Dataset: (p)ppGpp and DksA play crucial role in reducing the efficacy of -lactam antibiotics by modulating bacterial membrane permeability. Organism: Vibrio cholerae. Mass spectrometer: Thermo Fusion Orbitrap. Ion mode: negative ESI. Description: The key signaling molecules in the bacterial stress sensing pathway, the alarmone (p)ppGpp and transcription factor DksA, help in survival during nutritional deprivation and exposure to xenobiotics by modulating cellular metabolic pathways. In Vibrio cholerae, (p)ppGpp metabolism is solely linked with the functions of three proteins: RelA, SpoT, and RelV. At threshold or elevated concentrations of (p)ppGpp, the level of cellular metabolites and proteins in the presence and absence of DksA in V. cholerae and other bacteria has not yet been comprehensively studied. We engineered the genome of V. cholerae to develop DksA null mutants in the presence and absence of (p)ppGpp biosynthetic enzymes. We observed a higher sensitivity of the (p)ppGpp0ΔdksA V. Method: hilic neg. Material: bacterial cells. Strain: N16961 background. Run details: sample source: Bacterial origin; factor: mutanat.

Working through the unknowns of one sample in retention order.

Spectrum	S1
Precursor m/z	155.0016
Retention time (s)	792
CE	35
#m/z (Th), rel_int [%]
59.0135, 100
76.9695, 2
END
Tentative composition C3H7O5S-. The call may need more than this one scan.
Possible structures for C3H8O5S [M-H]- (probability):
LLQ, O=S(=O)(O)CC(O)CO: 0.45
2,2-dihydroxypropane-1-sulfonic acid, CC(O)(O)CS(=O)(=O)O: 0.03
other: 0.52
Peaks:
m/z 59.0135 C2H3O2- loss of CH4O3S

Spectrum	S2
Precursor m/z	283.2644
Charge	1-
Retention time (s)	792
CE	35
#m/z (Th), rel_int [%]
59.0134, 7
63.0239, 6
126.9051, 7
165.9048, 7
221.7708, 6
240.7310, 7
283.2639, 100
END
The ion is C18H35O2-.

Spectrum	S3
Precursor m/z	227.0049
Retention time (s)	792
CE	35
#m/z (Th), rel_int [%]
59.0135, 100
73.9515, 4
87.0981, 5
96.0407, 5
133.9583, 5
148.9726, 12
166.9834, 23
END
Candidate ion formulas, none certain: C6H11O5S2-, score 0.11. Precursor loses C2H4O2 to 166.9834.

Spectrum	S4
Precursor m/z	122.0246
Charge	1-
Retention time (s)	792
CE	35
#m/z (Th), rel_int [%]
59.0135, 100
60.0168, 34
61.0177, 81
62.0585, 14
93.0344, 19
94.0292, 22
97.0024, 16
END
Likely formula C6H5NO2 ([M-H]-, ion C6H4NO2-).

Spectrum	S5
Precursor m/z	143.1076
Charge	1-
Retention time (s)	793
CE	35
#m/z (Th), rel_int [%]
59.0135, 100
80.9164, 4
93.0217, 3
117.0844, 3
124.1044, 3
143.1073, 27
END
Likely formula C8H16O2 ([M-H]-, ion C8H15O2-).
Possible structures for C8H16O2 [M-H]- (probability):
Hexyl acetate, CCCCCCOC(C)=O: 0.25
other: 0.75
Peaks:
m/z 143.1073 precursor
m/z 59.0135 C2H3O2- loss of C6H12

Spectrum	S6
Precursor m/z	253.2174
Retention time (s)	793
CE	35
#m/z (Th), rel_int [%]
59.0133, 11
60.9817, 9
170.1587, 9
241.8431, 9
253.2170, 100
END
Tentative composition C16H29O2-.

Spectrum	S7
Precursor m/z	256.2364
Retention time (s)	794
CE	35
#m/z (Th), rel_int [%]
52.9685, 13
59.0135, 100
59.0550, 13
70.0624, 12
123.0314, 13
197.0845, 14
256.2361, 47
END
Likely formula C16H32O2 ([M-H]-, ion C16H31O2-). Likely class: Fatty Acyls. The selected precursor is its M+1 isotope peak.

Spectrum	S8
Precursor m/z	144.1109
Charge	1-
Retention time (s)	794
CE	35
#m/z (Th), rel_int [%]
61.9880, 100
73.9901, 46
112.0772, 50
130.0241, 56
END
Tentative composition C8H15O2-. The selected precursor is its M+1 isotope peak.

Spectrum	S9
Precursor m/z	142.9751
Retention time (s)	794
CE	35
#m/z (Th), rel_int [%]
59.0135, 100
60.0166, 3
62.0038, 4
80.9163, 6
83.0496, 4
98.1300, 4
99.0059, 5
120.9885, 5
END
Tentative composition C2H4ClO5-. Another ion of the same compound would help confirm this. The spectrum may be mixed.

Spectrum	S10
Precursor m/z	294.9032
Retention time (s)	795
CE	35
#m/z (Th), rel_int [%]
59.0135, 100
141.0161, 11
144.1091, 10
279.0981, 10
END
Probably not a sample metabolite as such: salt cluster ion, C4H6O8ClK2-. A better scan would help confirm this.

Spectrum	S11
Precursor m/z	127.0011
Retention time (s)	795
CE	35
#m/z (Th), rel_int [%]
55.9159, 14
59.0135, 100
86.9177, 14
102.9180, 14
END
Likely formula C3H6O4 ([M+Na-2H]-, ion C3H4NaO4-). Another ion of the same compound would help confirm this.
Peaks:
m/z 59.0135 C2H3O2- loss of CHNaO2

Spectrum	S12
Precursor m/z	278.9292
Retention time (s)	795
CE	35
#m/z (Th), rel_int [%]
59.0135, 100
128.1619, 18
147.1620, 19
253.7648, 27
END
Probably not a sample metabolite as such: salt cluster ion, C4H6O8ClNaK-. A better scan would help confirm this.

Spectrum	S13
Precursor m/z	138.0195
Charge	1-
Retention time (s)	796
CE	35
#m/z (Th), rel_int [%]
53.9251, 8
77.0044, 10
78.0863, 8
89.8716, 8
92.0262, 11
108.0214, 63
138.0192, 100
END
Tentatively 4-Nitrophenol, O=[N+]([O-])c1ccc(O)cc1 (C6H5NO3, [M-H]-).

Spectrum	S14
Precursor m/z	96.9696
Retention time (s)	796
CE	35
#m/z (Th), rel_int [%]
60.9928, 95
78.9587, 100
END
Likely formula CH3ClO3 ([M-H]-, ion CH2ClO3-). A better scan would help confirm this.
Possible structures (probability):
chloromethanetriol, OC(O)(O)Cl as [M-H]-: 0.21
Carbonic acid, O=C(O)O as [M+Cl]-: 0.05
other: 0.74
Peaks:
m/z 78.9587 CClO2- loss of H2O
m/z 60.9928 CHO3- loss of HCl

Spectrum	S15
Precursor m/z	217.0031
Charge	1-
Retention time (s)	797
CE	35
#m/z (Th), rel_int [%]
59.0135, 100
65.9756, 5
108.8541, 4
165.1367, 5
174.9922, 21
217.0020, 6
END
Candidate ion formulas, none certain: C4H11O6P2-, score 0.16. Precursor loses C2H2O to 174.9922.

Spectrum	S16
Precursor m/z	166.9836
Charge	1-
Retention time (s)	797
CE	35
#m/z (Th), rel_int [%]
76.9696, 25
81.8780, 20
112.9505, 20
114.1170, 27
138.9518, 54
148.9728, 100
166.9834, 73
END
Reads as inorganic or metal-containing ion.

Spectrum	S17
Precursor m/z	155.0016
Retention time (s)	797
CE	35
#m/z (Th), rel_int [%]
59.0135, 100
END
Tentative composition C3H7O5S-. The call may need more than this one scan.
Possible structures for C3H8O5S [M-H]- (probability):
LLQ, O=S(=O)(O)CC(O)CO: 0.45
2,2-dihydroxypropane-1-sulfonic acid, CC(O)(O)CS(=O)(=O)O: 0.03
other: 0.52
Peaks:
m/z 59.0135 C2H3O2- loss of CH4O3S

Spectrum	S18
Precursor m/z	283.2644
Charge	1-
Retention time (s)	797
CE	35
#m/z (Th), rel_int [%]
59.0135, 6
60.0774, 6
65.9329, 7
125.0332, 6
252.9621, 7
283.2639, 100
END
Tentative composition C18H35O2-.

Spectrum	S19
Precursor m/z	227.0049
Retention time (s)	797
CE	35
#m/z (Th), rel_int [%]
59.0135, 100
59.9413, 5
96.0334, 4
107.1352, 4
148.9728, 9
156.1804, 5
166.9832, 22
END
Candidate ion formulas, none certain: C6H11O5S2-, score 0.27. Precursor loses C2H4O2 to 166.9832.

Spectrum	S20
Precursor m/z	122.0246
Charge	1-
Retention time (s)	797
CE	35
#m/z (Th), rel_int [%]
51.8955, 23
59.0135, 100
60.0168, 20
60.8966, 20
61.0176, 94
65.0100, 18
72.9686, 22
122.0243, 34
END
The ion is C6H4NO2-. A better scan would help confirm this.

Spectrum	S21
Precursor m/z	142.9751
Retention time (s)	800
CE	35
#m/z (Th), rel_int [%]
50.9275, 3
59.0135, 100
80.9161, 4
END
Tentative composition C2H4ClO5-. Another ion of the same compound would help confirm this. The spectrum may be mixed.

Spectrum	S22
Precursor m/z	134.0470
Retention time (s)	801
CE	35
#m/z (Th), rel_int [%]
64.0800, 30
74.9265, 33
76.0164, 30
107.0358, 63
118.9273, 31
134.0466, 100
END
Tentative composition C5H4N5-.
